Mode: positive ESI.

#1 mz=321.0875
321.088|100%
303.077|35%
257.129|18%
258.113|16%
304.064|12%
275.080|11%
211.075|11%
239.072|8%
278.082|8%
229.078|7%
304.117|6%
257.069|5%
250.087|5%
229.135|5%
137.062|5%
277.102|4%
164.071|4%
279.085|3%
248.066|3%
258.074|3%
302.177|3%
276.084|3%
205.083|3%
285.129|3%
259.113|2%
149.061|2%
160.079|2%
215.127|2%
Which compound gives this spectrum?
Likely formula C18H12N2O4 ([M+H]+, ion C18H13N2O4+). A better scan would help confirm this. (p = 0.73). Retention time: 3.7 min.
Peaks: 211.075 C14H11O2+ loss of C4H2N2O2; 229.078 C16H9N2+ loss of C2H4O4; 239.072 C15H11O3+ loss of C3H2N2O; 250.087 C16H12NO2+ loss of C2HNO2; 278.082 C17H12NO3+ loss of HNCO; 303.077 C18H11N2O3+ loss of H2O; 304.064 C18H10NO4+ loss of NH3; 321.088 C18H13N2O4+ (precursor)

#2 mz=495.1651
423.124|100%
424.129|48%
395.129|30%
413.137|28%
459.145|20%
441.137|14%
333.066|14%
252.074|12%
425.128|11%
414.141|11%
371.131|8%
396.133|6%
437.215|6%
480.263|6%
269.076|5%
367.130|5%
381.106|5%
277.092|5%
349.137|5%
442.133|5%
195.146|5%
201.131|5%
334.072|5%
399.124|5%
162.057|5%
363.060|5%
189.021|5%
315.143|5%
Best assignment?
Tentative composition C27H27O9+. Another ion of the same compound would help confirm this. (p = 0.81). Retention time: 3.9 min.
Peaks: 277.092 C11H17O8+; 371.131 C24H19O4+ loss of C3H8O5; 395.129 C26H19O4+ loss of CH8O5; 399.124 C25H19O5+ loss of C2H8O4; 423.124 C27H19O5+ loss of H8O4; 441.137 C27H21O6+ loss of 3 H2O; 459.145 C27H23O7+ loss of 2 H2O

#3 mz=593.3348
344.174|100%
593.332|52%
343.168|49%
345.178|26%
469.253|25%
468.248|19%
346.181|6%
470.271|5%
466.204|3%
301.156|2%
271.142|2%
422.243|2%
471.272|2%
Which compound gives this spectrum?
Likely formula C33H44N4O6 ([M+H]+, ion C33H45N4O6+). Likely class: Tetrapyrroles and derivatives. (p = 0.73). Retention time: 4.2 min.
Possible structures for C33H44N4O6 [M+H]+ (probability): CCC1=C(C)C(Cc2[nH]c(C=C3N=C(CC4NC(=O)C(C)C4CC)C(C)=C3CCC(=O)O)c(CCC(=O)O)c2C)NC1=O (in silico), p=16%; none of these, p=84%
Peaks: 343.168 C19H23N2O4+; 468.248 C26H34N3O5+ loss of C7H11NO; 469.253 C30H33N2O3+ loss of C3H12N2O3; 593.332 C33H45N4O6+ (precursor)

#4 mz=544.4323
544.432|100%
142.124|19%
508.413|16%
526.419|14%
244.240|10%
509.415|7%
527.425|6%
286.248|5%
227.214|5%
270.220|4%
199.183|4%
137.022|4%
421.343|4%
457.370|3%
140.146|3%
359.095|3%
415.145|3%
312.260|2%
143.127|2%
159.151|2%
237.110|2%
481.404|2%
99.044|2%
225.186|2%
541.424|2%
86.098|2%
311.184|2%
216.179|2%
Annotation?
Losses from the precursor: 2 H2O to 508.413. Fragments with one fitting formula: 86.098 C5H12N+. Retention time: 4.3 min.

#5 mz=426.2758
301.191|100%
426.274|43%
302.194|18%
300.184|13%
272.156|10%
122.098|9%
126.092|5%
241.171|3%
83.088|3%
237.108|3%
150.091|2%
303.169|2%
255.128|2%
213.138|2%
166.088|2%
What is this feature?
Tentative composition C25H36N3O3+. (p = 0.69). Retention time: 4.5 min.
Peaks: 122.098 C8H12N+; 126.092 C7H12NO+; 301.191 C18H25N2O2+ loss of C7H11NO; 426.274 C25H36N3O3+ (precursor)

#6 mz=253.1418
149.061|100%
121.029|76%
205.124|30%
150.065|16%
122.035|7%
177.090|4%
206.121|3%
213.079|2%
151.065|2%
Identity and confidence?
Composition C12H22NaO4+; not identified further. Another ion of the same compound would help confirm this. Retention time: 4.8 min.

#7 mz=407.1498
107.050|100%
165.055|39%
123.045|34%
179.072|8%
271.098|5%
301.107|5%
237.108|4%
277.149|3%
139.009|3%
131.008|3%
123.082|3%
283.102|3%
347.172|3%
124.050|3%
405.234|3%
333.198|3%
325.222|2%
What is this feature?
Likely formula C24H22O6 ([M+H]+, ion C24H23O6+). (p = 0.77). Retention time: 5.2 min.
Peaks: 107.050 C7H7O+; 165.055 C9H9O3+; 179.072 C10H11O3+; 271.098 C16H15O4+ loss of C8H8O2; 301.107 C17H17O5+ loss of C7H6O

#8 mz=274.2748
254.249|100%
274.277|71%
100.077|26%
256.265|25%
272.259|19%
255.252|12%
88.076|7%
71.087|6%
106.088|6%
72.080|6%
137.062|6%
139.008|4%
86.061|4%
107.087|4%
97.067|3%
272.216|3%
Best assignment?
Composition C16H36NO2+; not identified further. Retention time: 5.4 min.

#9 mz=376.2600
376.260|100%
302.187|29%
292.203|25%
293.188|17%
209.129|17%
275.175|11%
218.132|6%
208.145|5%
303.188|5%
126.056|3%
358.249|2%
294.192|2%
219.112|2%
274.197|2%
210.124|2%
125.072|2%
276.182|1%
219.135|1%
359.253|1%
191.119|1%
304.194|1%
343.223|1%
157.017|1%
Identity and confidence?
[M+H]+ of C21H33N3O3, probably CC(C)(C)C(=O)Nc1cc(NC(=O)C(C)(C)C)cc(NC(=O)C(C)(C)C)c1. (p = 0.70). Retention time: 5.5 min.
Possible structures for C21H33N3O3 [M+H]+ (probability): CC(C)(C)C(=O)Nc1cc(NC(=O)C(C)(C)C)cc(NC(=O)C(C)(C)C)c1, p=70%; none of these, p=30%
Peaks: 125.072 C6H9N2O+; 126.056 C6H8NO2+; 208.145 C11H18N3O+ loss of C10H16O2; 209.129 C11H17N2O2+ loss of C10H17NO; 210.124 C10H16N3O2+ loss of C11H18O; 275.175 C16H23N2O2+ (piece *c1cc(NC(=O)C(C)(C)C)cc(NC(=O)C(C)(C)C)c1); 292.203 C16H26N3O2+ (piece *Nc1cc(NC(=O)C(C)(C)C)cc(NC(=O)C(C)(C)C)c1); 293.188 C16H25N2O3+ loss of C5H9N; 302.187 C17H24N3O2+ loss of C4H10O; 358.249 C21H32N3O2+ loss of H2O; 376.260 C21H34N3O3+ (precursor)

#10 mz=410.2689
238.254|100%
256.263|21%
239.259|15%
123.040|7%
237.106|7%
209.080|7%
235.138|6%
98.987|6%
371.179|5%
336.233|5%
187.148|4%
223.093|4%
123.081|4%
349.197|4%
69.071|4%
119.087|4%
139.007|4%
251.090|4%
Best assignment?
Likely formula C19H40NO6P ([M+H]+, ion C19H41NO6P+). (p = 0.77). Retention time: 6.0 min.
Peaks: 123.081 C8H11O+; 187.148 C14H19+; 238.254 C16H32N+ loss of C3H9O6P; 256.263 C16H34NO+ loss of C3H7O5P; 336.233 C16H35NO4P+ loss of C3H6O2

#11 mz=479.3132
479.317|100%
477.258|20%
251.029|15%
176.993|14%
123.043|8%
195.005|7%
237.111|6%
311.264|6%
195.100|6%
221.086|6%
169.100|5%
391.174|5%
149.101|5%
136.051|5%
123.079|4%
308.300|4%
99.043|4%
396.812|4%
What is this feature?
Tentative composition C29H44NaO4+. Another ion of the same compound would help confirm this. Retention time: 6.5 min.

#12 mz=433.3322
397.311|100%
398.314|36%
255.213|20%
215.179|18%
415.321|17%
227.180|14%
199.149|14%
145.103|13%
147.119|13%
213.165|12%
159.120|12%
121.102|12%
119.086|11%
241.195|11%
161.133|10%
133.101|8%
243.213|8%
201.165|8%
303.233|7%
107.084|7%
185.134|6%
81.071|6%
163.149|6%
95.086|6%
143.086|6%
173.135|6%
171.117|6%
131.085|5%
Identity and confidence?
[M+H-H2O]+ of C27H46O5; probably trihydroxycholestanoic acid, CC(CCCC(C)C1CCC2C3C(O)CC4CC(O)CCC4(C)C3CC(O)C12C)C(=O)O or a near isomer. Likely class: Steroids and steroid derivatives. (p = 0.84). Retention time: 6.6 min.
Possible structures (probability): trihydroxycholestanoic acid, CC(CCCC(C)C1CCC2C3C(O)CC4CC(O)CCC4(C)C3CC(O)C12C)C(=O)O as [M+H-H2O]+, p=13%; 3beta,7alpha-Dihydroxy-5-cholestenoate, CC(CCCC(C)C1CCC2C3C(O)C=C4CC(O)CCC4(C)C3CCC12C)C(=O)O as [M+H]+, p=4%; 3beta,4beta-dihydroxycholest-5-en-26-oate, CC(CCCC(C)C1CCC2C3CC=C4C(O)C(O)CCC4(C)C3CCC12C)C(=O)O as [M+H]+, p=4%; none of these, p=79%
Peaks: 81.071 C6H9+; 95.086 C7H11+; 119.086 C9H11+; 121.102 C9H13+; 133.101 C10H13+; 143.086 C11H11+; 145.103 C11H13+; 161.133 C12H17+; 163.149 C12H19+; 171.117 C13H15+; 173.135 C13H17+; 185.134 C14H17+; 199.149 C15H19+; 201.165 C15H21+; 213.165 C16H21+; 215.179 C16H23+; 227.180 C17H23+; 241.195 C18H25+ loss of C9H20O4; 243.213 C18H27+ loss of C9H18O4; 255.213 C19H27+ loss of C8H18O4; 303.233 C20H31O2+ loss of C7H14O2; 397.311 C27H41O2+ loss of 2 H2O; 415.321 C27H43O3+ loss of H2O

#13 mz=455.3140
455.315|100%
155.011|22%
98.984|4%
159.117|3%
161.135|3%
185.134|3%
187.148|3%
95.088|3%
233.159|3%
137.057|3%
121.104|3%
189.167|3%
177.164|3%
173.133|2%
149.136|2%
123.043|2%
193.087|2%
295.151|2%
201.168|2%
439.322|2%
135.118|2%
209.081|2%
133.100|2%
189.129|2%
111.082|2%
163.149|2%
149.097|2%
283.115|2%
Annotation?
Tentative composition C27H44NaO4+. A better scan would help confirm this. (p = 0.68). Retention time: 6.6 min.
Possible structures for C27H44O4 [M+Na]+ (probability): Calcitetrol, C=C1C(=CC=C2CCCC3(C)C2CCC3C(C)CCC(O)C(C)(C)O)CC(O)CC1O, p=14%; none of these, p=86%
Peaks: 111.082 C7H11O+; 135.118 C10H15+; 137.057 C6H10NaO2+; 149.097 C10H13O+; 163.149 C12H19+; 173.133 C13H17+; 177.164 C13H21+; 185.134 C14H17+; 189.129 C13H17O+; 189.167 C14H21+; 193.087 C11H13O3+; 455.315 C27H44NaO4+ (precursor)

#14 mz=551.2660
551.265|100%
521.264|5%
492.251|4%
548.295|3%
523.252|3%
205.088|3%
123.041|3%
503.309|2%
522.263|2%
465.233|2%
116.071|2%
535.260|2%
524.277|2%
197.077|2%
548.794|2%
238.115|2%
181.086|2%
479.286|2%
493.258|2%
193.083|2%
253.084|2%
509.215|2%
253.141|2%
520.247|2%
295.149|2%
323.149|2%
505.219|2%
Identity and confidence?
Tentative composition C33H35N4O4+. A better scan would help confirm this. Retention time: 6.8 min.

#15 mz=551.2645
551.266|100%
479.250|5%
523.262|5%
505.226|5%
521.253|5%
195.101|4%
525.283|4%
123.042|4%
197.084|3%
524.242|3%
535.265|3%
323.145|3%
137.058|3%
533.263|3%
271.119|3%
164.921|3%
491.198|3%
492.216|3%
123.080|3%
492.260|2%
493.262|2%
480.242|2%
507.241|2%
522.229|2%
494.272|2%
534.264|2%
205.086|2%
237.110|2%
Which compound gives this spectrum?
Tentative composition C33H35N4O4+. A better scan would help confirm this. (p = 0.72). Retention time: 6.8 min.
Peaks: 137.058 C3H9N2O4+; 271.119 C14H15N4O2+; 323.145 C24H19O+; 479.250 C30H31N4O2+ loss of C3H4O2; 491.198 C31H27N2O4+ loss of C2H8N2; 492.216 C32H30NO4+ loss of CH5N3; 493.262 C31H33N4O2+ loss of C2H2O2; 505.226 C31H29N4O3+ loss of C2H6O; 507.241 C31H31N4O3+ loss of C2H4O; 521.253 C32H33N4O3+ loss of CH2O; 533.263 C33H33N4O3+ loss of H2O; 551.266 C33H35N4O4+ (precursor)

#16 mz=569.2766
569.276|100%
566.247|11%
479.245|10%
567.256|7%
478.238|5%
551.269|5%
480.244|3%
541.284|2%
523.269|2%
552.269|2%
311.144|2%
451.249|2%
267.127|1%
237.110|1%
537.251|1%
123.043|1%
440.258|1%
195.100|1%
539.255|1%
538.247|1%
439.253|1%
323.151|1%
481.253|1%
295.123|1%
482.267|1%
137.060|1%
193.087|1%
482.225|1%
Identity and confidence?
Tentative composition C33H37N4O5+. A better scan would help confirm this. (p = 0.69). Retention time: 7.1 min.
Peaks: 137.060 C8H9O2+; 193.087 C11H13O3+; 195.100 C6H15N2O5+; 323.151 C18H19N4O2+; 479.245 C30H31N4O2+ loss of C3H6O3; 481.253 C31H33N2O3+ loss of C2H4N2O2; 523.269 C32H35N4O3+ loss of CH2O2; 537.251 C32H33N4O4+ loss of CH4O; 541.284 C32H37N4O4+ loss of CO; 551.269 C33H35N4O4+ loss of H2O; 569.276 C33H37N4O5+ (precursor)

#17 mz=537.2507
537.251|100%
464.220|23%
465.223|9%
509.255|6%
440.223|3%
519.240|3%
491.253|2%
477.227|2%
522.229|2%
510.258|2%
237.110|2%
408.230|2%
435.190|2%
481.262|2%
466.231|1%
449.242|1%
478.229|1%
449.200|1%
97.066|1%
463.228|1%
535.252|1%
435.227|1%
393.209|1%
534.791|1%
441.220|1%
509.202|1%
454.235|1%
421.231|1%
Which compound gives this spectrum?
Likely formula C32H32N4O4 ([M+H]+, ion C32H33N4O4+). Likely class: Tetrapyrroles and derivatives. (p = 0.79). Retention time: 7.5 min.
Possible structures for C32H32N4O4 [M+H]+ (probability): C=Cc1c(C)c2cc3nc(cc4[nH]c(cc5nc(cc1[nH]2)C(C)=C5CC)c(C)c4C(=O)O)C(CCC(=O)O)=C3C, p=10%; CCC1=C(C)C2=CC3=NC(=CC4=NC(=CC5=NC(=CC1=N2)C(C)=C5)C(C)=C4CCC(=O)O)C(CCC(=O)O)=C3C, p=6%; none of these, p=84%
Peaks: 97.066 C6H9O+; 440.223 C29H30NO3+ loss of C3H3N3O; 449.200 C28H25N4O2+ loss of C4H8O2; 477.227 C30H29N4O2+ loss of C2H4O2; 481.262 C30H33N4O2+ loss of C2O2; 509.255 C31H33N4O3+ loss of CO; 519.240 C32H31N4O3+ loss of H2O; 537.251 C32H33N4O4+ (precursor)

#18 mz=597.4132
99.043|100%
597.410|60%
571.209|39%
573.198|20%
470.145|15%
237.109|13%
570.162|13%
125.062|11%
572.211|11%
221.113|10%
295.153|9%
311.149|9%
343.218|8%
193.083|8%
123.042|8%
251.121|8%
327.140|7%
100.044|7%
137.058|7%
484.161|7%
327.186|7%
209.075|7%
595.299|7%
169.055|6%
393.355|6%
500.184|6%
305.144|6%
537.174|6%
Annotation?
Fragments with one fitting formula: 125.062 C7H9O2+. Retention time: 7.5 min.

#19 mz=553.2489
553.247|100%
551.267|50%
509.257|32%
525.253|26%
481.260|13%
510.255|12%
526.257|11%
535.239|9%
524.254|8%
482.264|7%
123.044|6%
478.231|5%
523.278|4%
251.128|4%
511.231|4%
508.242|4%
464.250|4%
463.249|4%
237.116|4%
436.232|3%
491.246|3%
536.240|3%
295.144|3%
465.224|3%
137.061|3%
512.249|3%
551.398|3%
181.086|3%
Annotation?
Losses from the precursor: H2O to 535.239, CO to 525.253, CO2 to 509.257. Retention time: 7.6 min.

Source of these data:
Organism: Ceratotherium simum simum
Mass spectrometer: maXis
Preparation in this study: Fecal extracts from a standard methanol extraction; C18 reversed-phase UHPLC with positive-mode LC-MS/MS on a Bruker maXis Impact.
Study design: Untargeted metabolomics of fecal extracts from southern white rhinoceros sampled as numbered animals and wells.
Material: feces
Method: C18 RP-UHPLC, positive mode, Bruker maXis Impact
Extract: methanol
Data set: SD Zoo - TheWilds - Maxis
